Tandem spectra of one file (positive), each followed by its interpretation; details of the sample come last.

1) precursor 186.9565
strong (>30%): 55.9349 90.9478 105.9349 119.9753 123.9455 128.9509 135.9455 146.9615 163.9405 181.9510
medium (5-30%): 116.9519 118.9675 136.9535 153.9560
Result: Likely inorganic or metal-containing ion. Confidence 0.80. Observed at 13.0 min.

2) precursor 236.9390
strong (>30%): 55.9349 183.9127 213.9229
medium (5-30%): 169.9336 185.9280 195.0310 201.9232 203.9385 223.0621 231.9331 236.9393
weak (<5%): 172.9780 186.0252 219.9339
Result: Likely inorganic or metal-containing ion. Confidence 0.80. Observed at 13.0 min.

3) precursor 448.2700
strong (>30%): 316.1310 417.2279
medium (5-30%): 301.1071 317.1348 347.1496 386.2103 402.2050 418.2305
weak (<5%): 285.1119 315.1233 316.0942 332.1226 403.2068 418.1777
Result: Mass differences fit CH5N to 417.2279. Best ion formula, uncertain: C25H38NO6+. Confidence 0.68. Observed at 13.0 min.

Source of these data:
Mass spectrometer: Q-Exactive plus
Method: MS1 resolution 17K, TOP4
Dose: concentration level 2
Material: NIH standard mixture
Run type: standard
Project: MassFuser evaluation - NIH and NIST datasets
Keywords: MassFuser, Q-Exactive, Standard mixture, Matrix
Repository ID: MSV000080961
